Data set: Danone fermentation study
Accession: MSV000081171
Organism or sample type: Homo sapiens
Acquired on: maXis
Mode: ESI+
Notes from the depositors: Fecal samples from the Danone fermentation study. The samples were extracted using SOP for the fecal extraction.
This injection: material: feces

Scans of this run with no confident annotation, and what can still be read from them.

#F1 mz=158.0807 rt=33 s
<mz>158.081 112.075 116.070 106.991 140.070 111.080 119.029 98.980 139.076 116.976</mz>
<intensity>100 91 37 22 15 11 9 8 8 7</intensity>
Likely formula C7H11NO3 ([M+H]+, ion C7H12NO3+). This scan alone may not settle the call. Estimated probability 0.90.
Possible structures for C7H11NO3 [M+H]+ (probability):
N-acetylproline, CC(=O)N1CCCC1C(=O)O (0.32)
not listed (0.68)
Peak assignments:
112.075: C6H10NO+ loss of CH2O2
116.070: C5H10NO2+ loss of C2H2O
140.070: C7H10NO2+ loss of H2O
158.081: C7H12NO3+ precursor

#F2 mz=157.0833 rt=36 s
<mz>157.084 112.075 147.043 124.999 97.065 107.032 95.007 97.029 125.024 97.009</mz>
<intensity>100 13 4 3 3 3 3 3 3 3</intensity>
Best ion formula, uncertain: C6H14NaO3+. The call may need more than this one scan.

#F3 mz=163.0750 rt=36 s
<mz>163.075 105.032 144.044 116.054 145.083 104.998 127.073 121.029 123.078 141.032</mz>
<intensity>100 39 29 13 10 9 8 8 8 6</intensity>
Composition C10H11O2+; not identified further. This scan alone may not settle the call.

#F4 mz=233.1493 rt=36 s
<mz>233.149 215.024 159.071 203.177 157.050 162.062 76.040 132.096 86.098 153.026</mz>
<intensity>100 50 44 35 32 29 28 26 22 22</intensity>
Composition C10H21N2O4+; not identified further. This scan alone may not settle the call.

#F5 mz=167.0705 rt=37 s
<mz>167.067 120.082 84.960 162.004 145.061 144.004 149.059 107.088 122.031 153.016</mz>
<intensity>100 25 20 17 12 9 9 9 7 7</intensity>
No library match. No formula scored well. Precursor loses H2O to 149.059.

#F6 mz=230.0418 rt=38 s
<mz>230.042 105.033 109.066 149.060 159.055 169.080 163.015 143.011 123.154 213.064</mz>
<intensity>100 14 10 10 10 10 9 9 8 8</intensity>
Best ion formula, uncertain: C10H9NNaO4+. This ion alone may not settle the call.

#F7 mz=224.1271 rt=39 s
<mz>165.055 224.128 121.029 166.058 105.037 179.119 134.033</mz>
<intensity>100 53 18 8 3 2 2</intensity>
Best ion formula, uncertain: C12H18NO3+. This scan alone may not settle the call. Estimated probability 0.74.
Peak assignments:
121.029: C7H5O2+
165.055: C9H9O3+ loss of C3H9N
224.128: C12H18NO3+ precursor

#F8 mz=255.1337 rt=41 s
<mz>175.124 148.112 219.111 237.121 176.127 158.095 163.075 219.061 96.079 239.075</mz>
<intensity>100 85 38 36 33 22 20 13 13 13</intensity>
Composition C12H19N2O4+; not identified further.

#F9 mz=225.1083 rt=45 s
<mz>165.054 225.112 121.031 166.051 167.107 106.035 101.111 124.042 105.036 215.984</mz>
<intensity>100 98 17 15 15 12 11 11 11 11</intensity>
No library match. No formula scored well.

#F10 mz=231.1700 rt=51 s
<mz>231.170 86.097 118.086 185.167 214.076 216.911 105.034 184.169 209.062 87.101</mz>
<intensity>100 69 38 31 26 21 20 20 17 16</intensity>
Best ion formula, uncertain: C11H23N2O3+.

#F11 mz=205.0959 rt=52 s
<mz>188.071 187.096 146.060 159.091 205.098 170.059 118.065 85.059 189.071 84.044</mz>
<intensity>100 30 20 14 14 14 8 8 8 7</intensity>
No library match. No formula scored well. Precursor loses H2O + NH3 to 170.059, CH2O2 to 159.091. By mass alone: 159.091 C10H11N2+, 118.065 C8H8N+, 84.044 C4H6NO+.

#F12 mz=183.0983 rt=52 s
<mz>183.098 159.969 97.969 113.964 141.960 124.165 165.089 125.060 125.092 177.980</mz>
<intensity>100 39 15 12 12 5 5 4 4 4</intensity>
Reads as inorganic or metal-containing ion. This scan alone may not settle the call. Estimated probability 0.74.

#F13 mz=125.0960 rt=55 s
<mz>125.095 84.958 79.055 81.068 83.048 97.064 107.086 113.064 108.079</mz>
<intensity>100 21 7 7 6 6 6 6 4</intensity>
Composition C8H13O+; not identified further. This scan alone may not settle the call.

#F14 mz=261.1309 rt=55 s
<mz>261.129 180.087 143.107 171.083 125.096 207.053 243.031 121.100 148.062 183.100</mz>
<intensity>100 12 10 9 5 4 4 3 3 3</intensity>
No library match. No formula scored well. By mass alone: 125.096 C8H13O+.

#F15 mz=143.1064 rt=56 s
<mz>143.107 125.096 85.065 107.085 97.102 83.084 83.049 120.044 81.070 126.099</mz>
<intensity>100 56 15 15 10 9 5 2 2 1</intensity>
Likely formula C8H14O2 ([M+H]+, ion C8H15O2+). Estimated probability 0.78.
Peak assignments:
83.049: C5H7O+ loss of C3H8O
85.065: C5H9O+ loss of C3H6O
107.085: C8H11+ loss of 2 H2O
125.096: C8H13O+ loss of H2O
143.107: C8H15O2+ precursor
